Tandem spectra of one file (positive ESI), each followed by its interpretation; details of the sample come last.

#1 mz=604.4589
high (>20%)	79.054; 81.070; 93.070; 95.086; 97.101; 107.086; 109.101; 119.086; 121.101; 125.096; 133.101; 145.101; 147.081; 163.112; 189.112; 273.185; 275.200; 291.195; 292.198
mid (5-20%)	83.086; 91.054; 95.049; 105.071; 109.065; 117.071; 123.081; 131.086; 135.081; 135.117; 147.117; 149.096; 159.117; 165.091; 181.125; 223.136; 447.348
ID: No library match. Candidate ion formulas, none certain: C36H62NO6+ (score 0.46, explains 95%). Fragments with one fitting formula: 159.117 C12H15+, 149.096 C10H13O+, 147.117 C11H15+, 145.101 C11H13+, 135.117 C10H15+, 135.081 C9H11O+, 133.101 C10H13+, 131.086 C10H11+, 121.101 C9H13+, 119.086 C9H11+, 109.101 C8H13+, 109.065 C7H9O+, 107.086 C8H11+, 97.101 C7H13+, 95.086 C7H11+, 93.070 C7H9+, 91.054 C7H7+, 83.086 C6H11+, 81.070 C6H9+, 79.054 C6H7+. RT 348 s.

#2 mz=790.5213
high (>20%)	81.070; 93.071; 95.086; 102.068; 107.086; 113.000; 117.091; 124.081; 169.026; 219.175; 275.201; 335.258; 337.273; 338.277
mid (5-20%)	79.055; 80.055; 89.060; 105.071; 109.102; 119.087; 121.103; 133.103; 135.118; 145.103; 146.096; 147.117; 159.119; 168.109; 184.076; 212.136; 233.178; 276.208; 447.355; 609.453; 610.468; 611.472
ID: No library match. Formula: undetermined. Fragments with one fitting formula: 147.117 C11H15+, 146.096 C10H12N+, 107.086 C8H11+, 95.086 C7H11+, 93.071 C7H9+, 89.060 C4H9O2+, 81.070 C6H9+, 79.055 C6H7+. Commonly read as 89.060 (polyethylene glycol unit), though other structures fit. RT 348 s.

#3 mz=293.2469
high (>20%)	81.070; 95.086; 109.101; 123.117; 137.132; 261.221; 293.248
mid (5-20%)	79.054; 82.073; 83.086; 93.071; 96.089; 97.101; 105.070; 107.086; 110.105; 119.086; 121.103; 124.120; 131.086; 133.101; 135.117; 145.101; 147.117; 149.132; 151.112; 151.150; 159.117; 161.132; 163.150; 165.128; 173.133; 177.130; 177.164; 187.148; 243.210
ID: A weak lead: FA 18:3 methyl ester, C19H32O2, [M+H]+. (p = 0.54). RT 348 s.
Peak formulas, by exact mass: 293.248 C19H33O2+ precursor; 261.221 C18H29O+ (loss of CH4O); 243.210 C18H27+ (loss of CH6O2); 177.164 C13H21+; 165.128 C11H17O+; 161.132 C12H17+; 159.117 C12H15+; 151.112 C10H15O+; 149.132 C11H17+; 147.117 C11H15+; 145.101 C11H13+; 137.132 C10H17+; 135.117 C10H15+; 133.101 C10H13+; 131.086 C10H11+; 123.117 C9H15+; 119.086 C9H11+; 109.101 C8H13+; 107.086 C8H11+; 105.070 C8H9+; 97.101 C7H13+; 95.086 C7H11+; 93.071 C7H9+; 83.086 C6H11+; 81.070 C6H9+; 79.054 C6H7+

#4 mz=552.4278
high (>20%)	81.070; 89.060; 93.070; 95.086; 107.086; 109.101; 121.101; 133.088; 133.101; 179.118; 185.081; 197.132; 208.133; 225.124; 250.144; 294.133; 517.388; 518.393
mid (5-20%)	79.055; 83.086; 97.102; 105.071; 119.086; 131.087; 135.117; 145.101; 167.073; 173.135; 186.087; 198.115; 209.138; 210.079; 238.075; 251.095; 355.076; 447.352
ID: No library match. Formula: undetermined. Fragments with one fitting formula: 145.101 C11H13+, 135.117 C10H15+, 133.101 C10H13+, 121.101 C9H13+, 119.086 C9H11+, 109.101 C8H13+, 107.086 C8H11+, 97.102 C7H13+, 95.086 C7H11+, 93.070 C7H9+, 89.060 C4H9O2+, 83.086 C6H11+, 81.070 C6H9+, 79.055 C6H7+. Commonly read as 89.060 (polyethylene glycol unit), though other structures fit. RT 349 s.

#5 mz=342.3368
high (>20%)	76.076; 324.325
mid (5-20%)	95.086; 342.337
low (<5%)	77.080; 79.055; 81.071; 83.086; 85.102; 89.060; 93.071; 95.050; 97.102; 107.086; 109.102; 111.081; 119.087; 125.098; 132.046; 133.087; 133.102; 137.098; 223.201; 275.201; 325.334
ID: Tentatively N-(2-hydroxypropyl)octadecanamide, CCCCCCCCCCCCCCCCCC(=O)NCC(C)O or a related isomer (C21H43NO2, [M+H]+). Likely class: Fatty Acyls. (p = 0.56). RT 349 s.
Peak formulas, by exact mass: 342.337 C21H44NO2+ precursor; 324.325 C21H42NO+ (loss of H2O); 97.102 C7H13+; 95.086 C7H11+; 76.076 C3H10NO+
Ranked candidates for C21H43NO2 [M+H]+: N-(2-hydroxypropyl)octadecanamide, CCCCCCCCCCCCCCCCCC(=O)NCC(C)O (56%); not listed (44%)

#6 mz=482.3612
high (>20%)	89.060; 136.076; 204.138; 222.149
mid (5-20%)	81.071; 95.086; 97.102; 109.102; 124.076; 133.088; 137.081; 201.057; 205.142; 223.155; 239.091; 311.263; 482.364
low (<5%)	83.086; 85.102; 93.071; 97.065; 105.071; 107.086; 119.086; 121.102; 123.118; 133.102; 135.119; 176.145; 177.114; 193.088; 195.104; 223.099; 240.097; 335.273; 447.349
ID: Best ion formula, uncertain: C31H48NO3+. Another ion of the same compound would help confirm this. (p = 0.52). RT 350 s.
Peak formulas, by exact mass: 482.364 C31H48NO3+ precursor; 222.149 C13H20NO2+; 204.138 C13H18NO+; 136.076 C8H10NO+; 124.076 C7H10NO+; 105.071 C8H9+; 95.086 C7H11+; 81.071 C6H9+

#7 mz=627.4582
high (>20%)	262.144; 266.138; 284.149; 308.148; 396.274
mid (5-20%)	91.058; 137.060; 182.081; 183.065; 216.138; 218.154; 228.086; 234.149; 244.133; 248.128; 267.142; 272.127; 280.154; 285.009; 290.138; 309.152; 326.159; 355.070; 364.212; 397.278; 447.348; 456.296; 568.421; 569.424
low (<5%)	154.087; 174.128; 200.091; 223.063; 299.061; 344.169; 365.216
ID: Best ion formula, uncertain: C34H63N2O8+. (p = 0.56). RT 350 s.
Peak formulas, by exact mass: 568.421 C32H58NO7+ (loss of C2H5NO); 456.296 C24H42NO7+; 447.348 C28H47O4+; 396.274 C22H38NO5+; 344.169 C16H26NO7+; 326.159 C16H24NO6+; 308.148 C16H22NO5+; 290.138 C16H20NO4+; 284.149 C14H22NO5+; 280.154 C15H22NO4+; 272.127 C16H18NO3+; 266.138 C14H20NO4+; 262.144 C15H20NO3+; 248.128 C14H18NO3+; 244.133 C15H18NO2+; 234.149 C14H20NO2+; 228.086 C10H14NO5+; 218.154 C14H20NO+; 216.138 C14H18NO+; 183.065 C9H11O4+; 182.081 C9H12NO3+; 154.087 C8H12NO2+; 137.060 C8H9O2+

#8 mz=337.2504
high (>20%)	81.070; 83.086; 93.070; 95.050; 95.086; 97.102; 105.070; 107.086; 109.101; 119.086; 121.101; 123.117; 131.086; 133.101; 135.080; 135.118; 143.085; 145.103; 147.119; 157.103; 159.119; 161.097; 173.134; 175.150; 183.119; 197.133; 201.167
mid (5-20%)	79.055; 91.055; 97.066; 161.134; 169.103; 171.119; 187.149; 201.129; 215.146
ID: Best ion formula, uncertain: C24H33O+. (p = 0.77). RT 350 s.
Peak formulas, by exact mass: 197.133 C15H17+; 187.149 C14H19+; 161.097 C11H13O+; 143.085 C11H11+; 135.080 C9H11O+; 133.101 C10H13+; 131.086 C10H11+; 123.117 C9H15+; 121.101 C9H13+; 119.086 C9H11+; 109.101 C8H13+; 107.086 C8H11+; 105.070 C8H9+; 97.102 C7H13+; 97.066 C6H9O+; 95.086 C7H11+; 95.050 C6H7O+; 93.070 C7H9+; 91.055 C7H7+; 83.086 C6H11+; 81.070 C6H9+; 79.055 C6H7+

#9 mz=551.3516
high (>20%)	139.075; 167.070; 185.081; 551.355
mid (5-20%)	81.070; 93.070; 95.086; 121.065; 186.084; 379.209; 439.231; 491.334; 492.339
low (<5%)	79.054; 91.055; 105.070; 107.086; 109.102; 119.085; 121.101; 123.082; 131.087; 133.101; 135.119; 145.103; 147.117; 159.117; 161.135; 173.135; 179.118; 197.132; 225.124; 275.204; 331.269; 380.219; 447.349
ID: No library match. Formula: undetermined. Fragments with one fitting formula: 159.117 C12H15+, 147.117 C11H15+, 133.101 C10H13+, 121.101 C9H13+, 119.085 C9H11+, 107.086 C8H11+, 105.070 C8H9+, 95.086 C7H11+, 93.070 C7H9+, 81.070 C6H9+, 79.054 C6H7+. RT 350 s.

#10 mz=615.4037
high (>20%)	93.070; 95.086; 105.070; 107.086; 109.101; 119.087; 121.101; 125.060; 145.103; 157.103; 163.112; 181.122; 221.157
mid (5-20%)	81.070; 83.086; 95.049; 109.065; 123.117; 131.087; 133.101; 135.080; 135.117; 137.096; 143.085; 147.117; 151.078; 159.117; 161.098; 165.094; 165.127; 171.117; 173.135; 182.126; 191.143; 554.404; 555.407
ID: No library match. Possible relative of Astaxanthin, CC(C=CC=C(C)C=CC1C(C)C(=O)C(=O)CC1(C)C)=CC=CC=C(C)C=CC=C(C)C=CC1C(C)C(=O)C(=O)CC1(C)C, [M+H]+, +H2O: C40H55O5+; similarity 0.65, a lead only. Formula: undetermined. Fragments with one fitting formula: 171.117 C13H15+, 159.117 C12H15+, 147.117 C11H15+, 143.085 C11H11+, 135.117 C10H15+, 133.101 C10H13+, 123.117 C9H15+, 121.101 C9H13+, 109.101 C8H13+, 109.065 C7H9O+, 107.086 C8H11+, 105.070 C8H9+, 95.086 C7H11+, 93.070 C7H9+, 83.086 C6H11+, 81.070 C6H9+. RT 350 s.

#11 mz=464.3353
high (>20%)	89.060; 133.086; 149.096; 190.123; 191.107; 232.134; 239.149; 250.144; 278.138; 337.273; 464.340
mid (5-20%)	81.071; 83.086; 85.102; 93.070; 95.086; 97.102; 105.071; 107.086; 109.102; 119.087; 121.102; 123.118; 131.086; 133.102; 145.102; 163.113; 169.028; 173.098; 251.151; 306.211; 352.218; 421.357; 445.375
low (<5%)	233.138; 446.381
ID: Best ion formula, uncertain: C27H46NO5+. This scan alone may not settle the call. (p = 0.73). RT 350 s.
Peak formulas, by exact mass: 464.340 C27H46NO5+ precursor; 337.273 C21H37O3+; 278.138 C15H20NO4+; 251.151 C14H21NO3+•; 250.144 C14H20NO3+; 232.134 C14H18NO2+; 191.107 C12H15O2+; 190.123 C12H16NO+; 149.096 C10H13O+; 133.102 C10H13+; 131.086 C10H11+; 123.118 C9H15+; 107.086 C8H11+; 105.071 C8H9+; 97.102 C7H13+; 95.086 C7H11+; 93.070 C7H9+; 85.102 C6H13+; 83.086 C6H11+; 81.071 C6H9+

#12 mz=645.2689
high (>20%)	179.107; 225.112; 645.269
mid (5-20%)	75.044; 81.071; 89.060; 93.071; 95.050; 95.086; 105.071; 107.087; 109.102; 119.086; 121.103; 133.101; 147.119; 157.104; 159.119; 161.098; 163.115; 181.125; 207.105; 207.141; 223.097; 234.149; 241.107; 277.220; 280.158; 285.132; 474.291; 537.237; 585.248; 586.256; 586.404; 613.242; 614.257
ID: C36H38N4NaO6+; most likely C36H38N4O6 as [M+Na]+. No structure assigned. Likely class: Tetrapyrroles and derivatives. Another ion of the same compound would help confirm this. (p = 0.78). RT 351 s.
Peak formulas, by exact mass: 645.269 C36H38N4NaO6+ precursor; 613.242 C35H34N4NaO5+ (loss of CH4O); 585.248 C34H34N4NaO4+ (loss of C2H4O2); 474.291 C33H36N3+; 280.158 C18H20N2O+•; 234.149 C14H20NO2+; 207.105 C15H13N+•; 179.107 C11H15O2+; 133.101 C10H13+; 119.086 C9H11+; 105.071 C8H9+; 95.086 C7H11+; 95.050 C6H7O+; 93.071 C7H9+; 81.071 C6H9+; 75.044 C3H7O2+

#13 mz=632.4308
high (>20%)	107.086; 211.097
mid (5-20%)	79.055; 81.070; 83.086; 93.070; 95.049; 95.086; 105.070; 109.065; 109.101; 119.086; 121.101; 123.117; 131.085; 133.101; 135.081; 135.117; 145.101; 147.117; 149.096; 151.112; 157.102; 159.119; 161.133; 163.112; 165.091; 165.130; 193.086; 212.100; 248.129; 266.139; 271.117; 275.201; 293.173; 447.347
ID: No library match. Candidate ion formulas, none certain: C32H62N3O7S+ (score 0.10, explains 96%). Fragments with one fitting formula: 163.112 C11H15O+, 161.133 C12H17+, 157.102 C12H13+, 149.096 C10H13O+, 147.117 C11H15+, 145.101 C11H13+, 135.117 C10H15+, 135.081 C9H11O+, 133.101 C10H13+, 131.085 C10H11+, 123.117 C9H15+, 121.101 C9H13+, 119.086 C9H11+, 109.101 C8H13+, 107.086 C8H11+, 105.070 C8H9+, 95.086 C7H11+, 93.070 C7H9+, 83.086 C6H11+, 81.070 C6H9+, 79.055 C6H7+. RT 351 s.

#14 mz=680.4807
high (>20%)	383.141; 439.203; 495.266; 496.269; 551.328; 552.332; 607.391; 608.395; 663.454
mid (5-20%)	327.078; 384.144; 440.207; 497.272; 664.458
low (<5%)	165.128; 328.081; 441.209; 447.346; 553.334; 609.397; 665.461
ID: Likely Tris(2,4-di-tert-butylphenyl)phosphate, CC(C)(C)c1ccc(OP(=O)(Oc2ccc(C(C)(C)C)cc2C(C)(C)C)Oc2ccc(C(C)(C)C)cc2C(C)(C)C)c(C(C)(C)C)c1 (C42H63O4P, [M+NH4]+). Likely class: Organic phosphoric acids and derivatives. (p = 0.86). RT 352 s.
Peak formulas, by exact mass: 663.454 C42H64O4P+ (loss of NH3); 607.391 C38H56O4P+ (loss of C4H11N); 551.328 C34H48O4P+; 495.266 C30H40O4P+; 439.203 C26H32O4P+; 383.141 C22H24O4P+; 327.078 C18H16O4P+
Ranked candidates for C42H63O4P [M+NH4]+: Tris(2,4-di-tert-butylphenyl)phosphate, CC(C)(C)c1ccc(OP(=O)(Oc2ccc(C(C)(C)C)cc2C(C)(C)C)Oc2ccc(C(C)(C)C)cc2C(C)(C)C)c(C(C)(C)C)c1 (86%); not listed (14%)

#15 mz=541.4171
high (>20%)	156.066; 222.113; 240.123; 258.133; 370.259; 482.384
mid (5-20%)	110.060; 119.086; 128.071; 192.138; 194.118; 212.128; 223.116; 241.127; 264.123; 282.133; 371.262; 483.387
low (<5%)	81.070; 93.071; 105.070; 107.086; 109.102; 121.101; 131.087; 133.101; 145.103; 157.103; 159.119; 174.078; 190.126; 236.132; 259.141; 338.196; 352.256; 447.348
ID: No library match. Formula: undetermined. Fragments with one fitting formula: 119.086 C9H11+, 110.060 C6H8NO+. RT 352 s.

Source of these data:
Source: Zea mays with Bacillus subtilis
Instrument: Q-Exactive
Preparation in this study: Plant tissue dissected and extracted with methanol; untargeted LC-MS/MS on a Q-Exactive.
Material: corn plant tissue
Treatment: Bacillus subtilis inoculation
Extract: methanol
Dataset: Corn-Bacillus Interaction V
Keywords: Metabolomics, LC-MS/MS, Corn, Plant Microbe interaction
